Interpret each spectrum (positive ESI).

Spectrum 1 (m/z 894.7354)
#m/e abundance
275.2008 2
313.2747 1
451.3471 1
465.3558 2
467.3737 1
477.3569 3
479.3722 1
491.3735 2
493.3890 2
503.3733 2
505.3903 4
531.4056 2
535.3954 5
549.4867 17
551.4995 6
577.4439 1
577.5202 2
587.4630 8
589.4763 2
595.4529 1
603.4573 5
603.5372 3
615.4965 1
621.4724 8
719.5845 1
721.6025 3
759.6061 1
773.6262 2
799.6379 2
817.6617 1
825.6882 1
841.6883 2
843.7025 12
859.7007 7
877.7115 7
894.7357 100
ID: Neutral losses: NH3 to 877.7115, H2O + NH3 to 859.7007. Eluted at 8.3 min.

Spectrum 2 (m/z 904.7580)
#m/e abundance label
275.2007 4 C18H27O2+
277.2150 3 C18H29O2+
463.3434 2
489.3566 2
491.3719 5
573.4927 2
575.5021 26 C37H67O4+
577.5176 6 C37H69O4+
578.5233 2
579.5242 1
587.4648 22 C37H63O5+
589.4813 12 C37H65O5+
591.4960 11 C37H67O5+
601.5098 2
603.5295 2
605.4727 6
605.5466 1
607.4906 2
613.4813 19
615.4956 12 C39H67O5+
617.5103 3
631.4926 15 C39H67O6+
633.5052 2
745.5943 14 C46H81O7+ loss of C9H21NO
747.6078 4
769.6356 1
851.7061 11
869.7188 60 C55H97O7+ loss of H2O + NH3
870.7264 2
887.7286 24 C55H99O8+ loss of NH3
904.7548 100 C55H102NO8+ precursor
ID: Ion formula probably C55H102NO8+. Eluted at 8.3 min.

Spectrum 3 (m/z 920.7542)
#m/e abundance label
151.1114 1 C10H15O+
275.2020 2 C18H27O2+
277.2170 1 C18H29O2+
291.1989 2
313.2723 1 C19H37O3+
339.2888 1 C21H39O3+
465.3601 1 C28H49O5+
477.3579 1 C29H49O5+
489.3534 2 C37H45+
491.3737 4 C30H51O5+
493.3884 1
503.3736 2 C31H51O5+
505.3881 3
531.4028 3 C33H55O5+
575.5022 19 C37H67O4+
577.5186 14 C37H69O4+
587.4647 7 C37H63O5+
589.4805 5 C37H65O5+
603.4625 5 C37H63O6+
605.4799 1 C37H65O6+
613.4819 15
615.4964 3 C39H67O5+
621.4691 6 C37H65O7+
629.4747 7
631.4919 1 C39H67O6+
647.4878 10 C39H67O7+
745.5978 6 C46H81O7+ loss of C9H21NO2
747.6099 5 C46H83O7+ loss of C9H19NO2
785.6362 2
799.6465 4
851.7144 2
867.7020 3
869.7182 24
885.7189 13 C55H97O8+ loss of H2O + NH3
903.7269 13 C55H99O9+ loss of NH3
920.7518 100 C55H102NO9+ precursor
ID: Ion formula probably C55H102NO9+. (p = 0.78). Eluted at 8.4 min.

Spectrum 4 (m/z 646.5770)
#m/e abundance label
203.1805 4
268.2996 9 C18H38N+
269.2260 5 C20H29+
361.2736 100 C23H37O3+
537.4979 2
629.5490 22 C41H73O4+ loss of NH3
ID: Ion formula probably C41H76NO4+. Eluted at 8.4 min.

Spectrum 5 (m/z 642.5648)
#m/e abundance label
239.2389 1
313.2739 2
339.2892 2
340.2934 4
341.2993 4
342.3103 5
343.3165 3
355.2839 10 C21H39O4+
369.0873 5
369.3008 67 C22H41O4+
383.3158 40 C23H43O4+
397.3311 19 C24H45O4+
411.3528 2
425.3644 3 C26H49O4+
453.3891 3
467.4084 3 C29H55O4+ loss of C9H21NO2
481.4238 2
495.4364 1
509.4542 13 C32H61O4+ loss of C6H15NO2
523.4700 14 C33H63O4+ loss of C5H13NO2
537.4869 48 C34H65O4+ loss of C4H11NO2
565.5216 2
606.5501 3
607.5542 55
609.2935 2
625.3275 6
625.5662 2
642.5668 100 C38H76NO6+ precursor
ID: Ion formula probably C38H76NO6+. (p = 0.87). Eluted at 8.4 min.

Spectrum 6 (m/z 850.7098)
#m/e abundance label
259.2048 1
261.2207 2 C18H29O+
277.2183 5 C18H29O2+
293.2111 8 C18H29O3+
313.2772 1
517.4236 1 C33H57O4+
519.4392 1
521.4544 35 C33H61O4+
523.4710 20 C33H63O4+
533.4218 4 C33H57O5+
543.4393 5
545.4571 2 C35H61O4+
549.4133 2 C33H57O6+
551.5045 1 C35H67O4+
559.4370 16
561.4525 6 C35H61O5+
571.4714 3
573.4880 3 C37H65O4+
575.5042 3 C37H67O4+
577.4461 31 C35H61O6+
577.5187 4 C37H69O4+
587.4705 6
589.4790 9
599.5010 1
605.4761 19 C37H65O6+
615.4974 6
675.5543 2 C42H75O6+ loss of C9H21NO2
715.5895 2
781.6584 2 C47H89O8+ loss of C4H7N
781.6823 1
797.6600 7
799.6810 21
815.6721 18 C51H91O7+ loss of H2O + NH3
832.7047 6 C51H94NO7+ loss of H2O
833.6914 7 C51H93O8+ loss of NH3
850.7118 100 C51H96NO8+ precursor
ID: Ion formula probably C51H96NO8+. Eluted at 8.5 min.

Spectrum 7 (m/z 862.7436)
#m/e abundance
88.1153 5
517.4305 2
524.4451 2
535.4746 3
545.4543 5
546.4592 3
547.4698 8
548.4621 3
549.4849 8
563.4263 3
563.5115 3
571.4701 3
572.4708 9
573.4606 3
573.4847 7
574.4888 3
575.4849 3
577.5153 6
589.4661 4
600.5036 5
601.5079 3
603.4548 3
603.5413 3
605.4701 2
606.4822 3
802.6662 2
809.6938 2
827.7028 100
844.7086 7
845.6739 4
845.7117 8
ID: Ion formula probably C53H100NO7+. Another ion of the same compound would help confirm this. Eluted at 8.5 min.

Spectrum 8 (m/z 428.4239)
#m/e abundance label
67.0564 7
69.0705 8 C5H9+
81.0710 20 C6H9+
81.0793 3
88.1121 14 C5H14N+
88.1213 4
95.0880 18
102.1258 11
102.1356 4
107.0896 3
109.1011 13 C8H13+
121.0991 10
123.1179 26 C9H15+
133.1041 12
135.1129 13
137.1321 7 C10H17+
149.1348 24
161.1361 8
189.1639 2
191.1803 11 C14H23+
193.1976 12
203.1782 8
205.2010 8
217.1895 2
231.2149 16
233.2306 23
245.2259 20 C18H29+ loss of C12H25N
247.2457 7
261.2592 30 C19H33+ loss of C11H21N
271.2365 2
275.2727 2 C20H35+ loss of C10H19N
287.2760 7 C21H35+ loss of C9H19N
327.3076 8 C24H39+ loss of C6H15N
329.3202 16 C24H41+ loss of C6H13N
411.3983 57 C30H51+ loss of NH3
428.4263 100 C30H54N+ precursor
ID: Ion formula probably C30H54N+. (p = 0.80). Eluted at 8.5 min.
Candidates for C30H53N [M+H]+, with the chance of each: CC(C)C1CCC2(C)CCC3(C)C(CCC4C5(C)CCC(N)C(C)(C)C5CCC43C)C12 (15%); CCCNC1CCC2(C)C(=CCC3C2CCC2(C)C(C(C)CCCC(C)C)CCC32)C1 (10%); CC(C)C1CCC2(C)CCC3(C)C(CCC4C5(C)C(N)CCC(C)(C)C5CCC43C)C12 (9%); C=CCC1C(N)CCC2(C)C1CCC1C3CCC(C(C)CCCC(C)C)C3(C)CCC12 (8%); CC(C)C1CCC2(N)CCC3(C)C(CCC4C5(C)CCC(C)C(C)(C)C5CCC43C)C12 (8%); not listed (50%)

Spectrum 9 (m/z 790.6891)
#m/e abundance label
101.1077 6
102.1286 69
277.2210 6
296.2324 5
337.2827 5
339.2910 10 C21H39O3+
491.3712 39 C30H51O5+
492.3971 11
493.3904 24 C30H53O5+
495.4333 20
496.4477 14
517.3777 10
517.3962 21
519.4244 7
519.4357 11
522.4589 8
523.4769 5 C33H63O4+
533.4095 12
534.4253 31
549.4944 8
561.4579 16
562.4586 31
573.4890 14 C37H65O4+
575.4962 6
577.5052 24
589.4772 16
590.4666 8
590.4886 9
601.5169 100 C39H69O4+ loss of C10H23NO2
603.5219 10
605.5542 100 C39H73O4+ loss of C10H19NO2
730.5584 6
755.5825 5
773.5634 7
773.6326 10
773.6591 11
ID: Ion formula probably C49H92NO6+. (p = 0.86). Eluted at 8.5 min.

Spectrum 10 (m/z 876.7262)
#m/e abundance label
259.2060 1
275.2027 2 C18H27O2+
277.2174 2 C18H29O2+
293.2126 9 C18H29O3+
543.4379 1
545.4572 2 C35H61O4+
547.4723 17 C35H63O4+
549.4889 32 C35H65O4+
551.5031 4 C35H67O4+
559.4363 4 C35H59O5+
561.4524 5 C35H61O5+
569.4606 2
571.4744 2 C37H63O4+
573.4847 1
575.5046 2 C37H67O4+
577.4474 13 C35H61O6+
577.5170 5 C37H69O4+
585.4548 4
587.4656 7 C37H63O5+
597.4859 3
601.5191 1
603.4615 42 C37H63O6+
603.5363 3 C39H71O4+
605.4772 18 C37H65O6+
613.4826 10
615.4992 2 C39H67O5+
631.4933 14 C39H67O6+
701.5737 2
741.6112 1
807.6902 1
823.6743 7
825.6957 19
841.6924 19 C53H93O7+ loss of H2O + NH3
858.7159 5 C53H96NO7+ loss of H2O
859.7025 11 C53H95O8+ loss of NH3
876.7286 100 C53H98NO8+ precursor
ID: C53H98NO8+; most likely C53H94O8 as [M+NH4]+. No structure assigned. Likely class: Glycerolipids. (p = 0.98). Eluted at 8.6 min.

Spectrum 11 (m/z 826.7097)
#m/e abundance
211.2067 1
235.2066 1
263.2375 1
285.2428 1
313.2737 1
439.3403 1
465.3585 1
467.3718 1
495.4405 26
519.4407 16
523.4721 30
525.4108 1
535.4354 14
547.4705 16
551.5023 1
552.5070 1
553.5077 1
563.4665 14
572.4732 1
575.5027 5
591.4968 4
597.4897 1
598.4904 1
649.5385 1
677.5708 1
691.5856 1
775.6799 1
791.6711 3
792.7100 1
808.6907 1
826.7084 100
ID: Ion formula probably C49H96NO8+. Eluted at 8.6 min.

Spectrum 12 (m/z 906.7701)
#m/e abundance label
277.2152 4 C18H29O2+
279.2307 1
295.2267 2 C18H31O3+
313.2736 2
339.2901 1
491.3713 7
575.5009 12 C37H67O4+
576.5059 2
577.5169 29 C37H69O4+
587.4692 1
589.4805 27 C37H65O5+
591.4970 15 C37H67O5+
593.5131 4 C37H69O5+
597.4863 1
603.5313 1
607.4902 7 C37H67O6+
609.5036 1
615.4963 46
617.5104 2 C39H69O5+
632.4951 1
633.5057 22 C39H69O6+
635.5173 1
747.6112 14 C46H83O7+ loss of C9H21NO
853.7217 8
871.7346 45 C55H99O7+ loss of H2O + NH3
888.7576 1
889.7433 17
906.7700 100 C55H104NO8+ precursor
ID: Ion formula C55H104NO8+; adduct and structure open. (p = 0.98). Eluted at 8.6 min.

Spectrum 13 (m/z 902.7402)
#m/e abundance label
259.2057 2 C18H27O+
275.2020 2 C18H27O2+
277.2169 2 C18H29O2+
291.1965 1
293.2120 5 C18H29O3+
313.2764 1 C19H37O3+
491.3758 1
569.4526 1
571.4716 3 C37H63O4+
573.4875 13 C37H65O4+
575.5035 25 C37H67O4+
577.5179 7 C37H69O4+
585.4533 4 C37H61O5+
587.4681 6 C37H63O5+
589.4844 5 C37H65O5+
595.4703 5
597.4869 2 C39H65O4+
601.5217 1
603.4604 13 C37H63O6+
603.5347 3 C39H71O4+
605.4765 9 C37H65O6+
611.4674 12
613.4767 7
629.4774 25 C39H65O6+
631.4923 8 C39H67O6+
727.5843 1
758.6003 1
767.6150 2
809.6555 1
833.7027 1
849.6943 9 C55H93O6+ loss of 2 H2O + NH3
851.7114 26
867.7063 24 C55H95O7+ loss of H2O + NH3
884.7269 8
885.7163 9 C55H97O8+ loss of NH3
902.7430 100 C55H100NO8+ precursor
ID: Ion formula C55H100NO8+; adduct and structure open. (p = 0.99). Eluted at 8.6 min.

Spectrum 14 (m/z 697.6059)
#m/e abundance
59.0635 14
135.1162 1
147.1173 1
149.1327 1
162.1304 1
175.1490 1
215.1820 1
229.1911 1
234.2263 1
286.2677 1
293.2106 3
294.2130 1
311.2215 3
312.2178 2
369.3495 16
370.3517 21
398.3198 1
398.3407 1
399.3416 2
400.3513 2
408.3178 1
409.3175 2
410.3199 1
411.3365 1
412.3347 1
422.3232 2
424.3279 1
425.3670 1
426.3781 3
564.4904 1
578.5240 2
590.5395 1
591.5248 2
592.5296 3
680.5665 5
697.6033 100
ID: Low-mass fragments fit 149.1327 C11H17+, 147.1173 C11H15+. Eluted at 8.7 min.

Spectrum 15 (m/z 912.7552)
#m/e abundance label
467.3710 3
551.5015 5 C35H67O4+
573.4845 2
595.4656 3
597.4869 17 C39H65O4+
599.5007 12 C39H67O4+
601.5189 2
615.4981 2
859.7177 3
877.7234 100 C57H97O6+ loss of H2O + NH3
895.7287 5
ID: Ion formula probably C57H102NO7+. Eluted at 8.7 min.

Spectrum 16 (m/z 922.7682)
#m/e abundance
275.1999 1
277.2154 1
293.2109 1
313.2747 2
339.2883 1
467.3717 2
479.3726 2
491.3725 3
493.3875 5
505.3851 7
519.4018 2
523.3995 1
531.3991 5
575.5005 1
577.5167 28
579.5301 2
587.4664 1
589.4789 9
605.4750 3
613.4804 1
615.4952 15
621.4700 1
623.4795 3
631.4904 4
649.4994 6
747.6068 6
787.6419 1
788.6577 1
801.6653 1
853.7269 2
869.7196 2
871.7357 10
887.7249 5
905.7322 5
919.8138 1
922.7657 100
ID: Ion formula probably C55H104NO9+. Eluted at 8.7 min.

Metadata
Species: Homo sapiens
Sample metadata: method: positive ion mode; time: 7 days; dose: 1 uM; material: white adipose tissue
Data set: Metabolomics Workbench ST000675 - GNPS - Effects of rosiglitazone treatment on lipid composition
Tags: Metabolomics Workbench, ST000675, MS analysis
